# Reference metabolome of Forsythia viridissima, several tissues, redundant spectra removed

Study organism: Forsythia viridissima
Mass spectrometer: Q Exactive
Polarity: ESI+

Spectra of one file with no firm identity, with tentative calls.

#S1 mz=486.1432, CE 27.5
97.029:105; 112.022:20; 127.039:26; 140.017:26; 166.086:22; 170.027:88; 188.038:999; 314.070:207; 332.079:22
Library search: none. Tentative formulas, best first: C21H28NO10S+, score 0.89. Assuming C21H28NO10S+: main product ions: 314.070 C13H16NO6S+, 188.038 C7H10NO3S+, 170.027 C7H8NO2S+, 97.029 C5H5O2+.

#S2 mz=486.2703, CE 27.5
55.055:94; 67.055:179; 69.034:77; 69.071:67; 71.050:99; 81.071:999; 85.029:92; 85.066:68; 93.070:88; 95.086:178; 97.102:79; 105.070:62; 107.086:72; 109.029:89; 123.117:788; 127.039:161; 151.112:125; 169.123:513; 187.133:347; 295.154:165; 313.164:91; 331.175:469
Tentative composition C24H40NO9+. Estimated probability 0.77.
Assigned peaks: 331.175 C16H27O7+; 295.154 C16H23O5+; 187.133 C10H19O3+; 169.123 C10H17O2+; 151.112 C10H15O+; 127.039 C6H7O3+; 123.117 C9H15+; 109.029 C6H5O2+; 107.086 C8H11+; 105.070 C8H9+; 97.102 C7H13+; 95.086 C7H11+; 93.070 C7H9+; 85.066 C5H9O+; 85.029 C4H5O2+; 81.071 C6H9+; 71.050 C4H7O+; 69.071 C5H9+; 69.034 C4H5O+; 67.055 C5H7+; 55.055 C4H7+

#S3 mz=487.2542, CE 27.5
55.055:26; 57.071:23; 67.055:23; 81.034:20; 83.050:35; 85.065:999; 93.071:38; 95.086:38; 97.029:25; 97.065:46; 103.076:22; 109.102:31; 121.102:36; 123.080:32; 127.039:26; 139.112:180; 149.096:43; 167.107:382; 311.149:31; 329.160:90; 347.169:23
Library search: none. Tentative formulas, best first: C24H39O10+, score 0.86. Assuming C24H39O10+: assigned ions: 329.160 C16H25O7+, 167.107 C10H15O2+, 149.096 C10H13O+, 139.112 C9H15O+, 97.065 C6H9O+, 85.065 C5H9O+.
